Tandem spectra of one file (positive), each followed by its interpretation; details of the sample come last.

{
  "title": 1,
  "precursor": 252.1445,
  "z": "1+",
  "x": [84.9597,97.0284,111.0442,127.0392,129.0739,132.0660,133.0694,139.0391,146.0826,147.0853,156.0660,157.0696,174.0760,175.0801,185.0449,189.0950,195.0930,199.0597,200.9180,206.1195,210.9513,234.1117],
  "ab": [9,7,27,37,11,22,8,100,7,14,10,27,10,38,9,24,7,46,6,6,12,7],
  "ion": ["","C5H5O2+","C6H7O2+","C6H7O3+","","","","C7H7O3+","","","C7H10NO3+","","C7H12NO4+","","","","","","","","",""]
}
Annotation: Ion formula probably C10H22NO6+. tR 1.6 min.

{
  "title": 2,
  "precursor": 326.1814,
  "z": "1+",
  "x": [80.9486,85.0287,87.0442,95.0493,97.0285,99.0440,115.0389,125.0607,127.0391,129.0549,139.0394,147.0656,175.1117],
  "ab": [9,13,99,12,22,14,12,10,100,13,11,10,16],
  "ion": ["","C4H5O2+","C4H7O2+","C6H7O+","C5H5O2+","C5H7O2+","C5H7O3+","C7H9O2+","C6H7O3+","C6H9O3+","C7H7O3+","C6H11O4+","C12H15O+"]
}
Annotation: Ion formula probably C13H28NO8+. This spectrum alone may not be enough to confirm it. tR 1.2 min.

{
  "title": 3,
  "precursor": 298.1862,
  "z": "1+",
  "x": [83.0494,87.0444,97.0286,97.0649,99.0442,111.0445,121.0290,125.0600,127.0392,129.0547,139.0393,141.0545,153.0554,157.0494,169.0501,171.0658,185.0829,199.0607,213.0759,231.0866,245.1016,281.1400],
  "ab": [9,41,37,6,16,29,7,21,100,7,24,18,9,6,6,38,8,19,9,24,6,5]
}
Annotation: Low-mass fragments fit 97.0649 C6H9O+, 97.0286 C5H5O2+, 87.0444 C4H7O2+, 83.0494 C5H7O+. Formula: undetermined. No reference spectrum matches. tR 1.2 min.

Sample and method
Species named by the depositors: Coral reef
Study design: Exudates released by coral reef primary producers (two corals and three algal types) from Mo'orea were profiled by untargeted LC-MS/MS in incubation experiments. The design compares producer incubations with control seawater aquaria, in day and night incubations.
Sample metadata: setting: coral reef, Mo'orea (mesocosm incubation); material: seawater exudate (dissolved organic matter)
Data set: IIN - Coral Reef Metabolites Moorea
Accession: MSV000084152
